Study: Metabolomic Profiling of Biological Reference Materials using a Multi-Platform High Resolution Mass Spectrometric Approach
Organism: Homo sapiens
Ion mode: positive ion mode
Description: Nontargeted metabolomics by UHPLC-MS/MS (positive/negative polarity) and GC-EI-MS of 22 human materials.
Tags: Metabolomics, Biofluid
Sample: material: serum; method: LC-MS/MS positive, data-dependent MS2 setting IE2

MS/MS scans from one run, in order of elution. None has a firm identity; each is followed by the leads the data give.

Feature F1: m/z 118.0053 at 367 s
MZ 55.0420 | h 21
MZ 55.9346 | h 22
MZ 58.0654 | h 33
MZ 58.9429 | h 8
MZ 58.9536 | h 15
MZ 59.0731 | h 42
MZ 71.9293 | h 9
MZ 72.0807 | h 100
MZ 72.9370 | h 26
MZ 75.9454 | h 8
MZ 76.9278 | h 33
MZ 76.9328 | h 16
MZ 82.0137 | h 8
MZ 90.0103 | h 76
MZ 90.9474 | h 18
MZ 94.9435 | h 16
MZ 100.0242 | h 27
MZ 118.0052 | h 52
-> Mass differences fit CO to 90.0103.

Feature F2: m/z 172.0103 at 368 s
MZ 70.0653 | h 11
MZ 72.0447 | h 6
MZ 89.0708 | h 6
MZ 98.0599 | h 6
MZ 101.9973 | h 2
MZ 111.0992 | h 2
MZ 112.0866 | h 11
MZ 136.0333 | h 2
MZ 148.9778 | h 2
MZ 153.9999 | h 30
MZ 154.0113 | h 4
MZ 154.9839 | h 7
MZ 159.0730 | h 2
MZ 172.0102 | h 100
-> Ion formula probably C5H10Cl2NO+. The selected precursor is its M+2 isotope peak.

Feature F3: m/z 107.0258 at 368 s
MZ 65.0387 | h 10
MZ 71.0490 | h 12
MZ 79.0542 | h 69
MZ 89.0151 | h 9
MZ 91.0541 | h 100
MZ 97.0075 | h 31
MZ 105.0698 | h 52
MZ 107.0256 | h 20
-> Mass differences fit HCl to 71.0490. Small ions: 71.0490 C4H7O+.

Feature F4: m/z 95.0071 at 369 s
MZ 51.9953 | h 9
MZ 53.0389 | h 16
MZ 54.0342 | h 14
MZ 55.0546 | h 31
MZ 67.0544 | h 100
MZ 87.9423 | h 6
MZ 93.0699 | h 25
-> No annotation.

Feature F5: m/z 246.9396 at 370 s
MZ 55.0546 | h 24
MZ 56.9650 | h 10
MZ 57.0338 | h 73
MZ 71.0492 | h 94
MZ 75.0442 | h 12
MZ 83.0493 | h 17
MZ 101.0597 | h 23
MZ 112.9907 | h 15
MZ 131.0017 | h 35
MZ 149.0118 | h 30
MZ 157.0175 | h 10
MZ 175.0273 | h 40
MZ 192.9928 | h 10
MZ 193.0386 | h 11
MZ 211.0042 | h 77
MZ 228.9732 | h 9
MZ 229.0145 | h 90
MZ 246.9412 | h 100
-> Unknown.

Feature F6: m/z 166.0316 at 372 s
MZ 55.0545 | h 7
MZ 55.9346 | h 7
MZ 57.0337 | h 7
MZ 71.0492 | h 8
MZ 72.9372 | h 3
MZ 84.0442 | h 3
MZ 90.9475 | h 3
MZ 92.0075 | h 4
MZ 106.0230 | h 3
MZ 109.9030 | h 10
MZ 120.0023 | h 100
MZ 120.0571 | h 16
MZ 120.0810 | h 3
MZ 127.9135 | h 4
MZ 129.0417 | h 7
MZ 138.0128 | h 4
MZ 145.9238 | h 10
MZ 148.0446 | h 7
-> Formula candidates: C8H8NOS+ 0.91.

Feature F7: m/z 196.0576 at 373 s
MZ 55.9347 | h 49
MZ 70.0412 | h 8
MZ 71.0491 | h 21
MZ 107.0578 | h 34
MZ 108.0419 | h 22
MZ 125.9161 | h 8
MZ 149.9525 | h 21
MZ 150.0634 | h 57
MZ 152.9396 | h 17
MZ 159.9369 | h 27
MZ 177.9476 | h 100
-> Ion formula probably C7H11NNaO4+. Another ion of the same compound would help confirm this.

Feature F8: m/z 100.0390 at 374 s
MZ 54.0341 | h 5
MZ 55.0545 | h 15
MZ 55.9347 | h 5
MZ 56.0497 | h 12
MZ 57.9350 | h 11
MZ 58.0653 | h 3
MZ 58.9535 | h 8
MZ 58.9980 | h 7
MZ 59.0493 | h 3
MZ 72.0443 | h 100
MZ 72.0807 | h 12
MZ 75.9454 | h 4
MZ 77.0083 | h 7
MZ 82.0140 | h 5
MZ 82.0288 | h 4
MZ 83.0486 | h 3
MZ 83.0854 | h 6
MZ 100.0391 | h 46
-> Ion formula probably C4H6NO2+. The call may need more than this one scan. Confidence 0.84.
Annotated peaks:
- 54.0341: C3H4N+ (CH2O2 lost)
- 56.0497: C3H6N+ (CO2 lost)
- 72.0443: C3H6NO+ (CO lost)
- 100.0391: C4H6NO2+ precursor
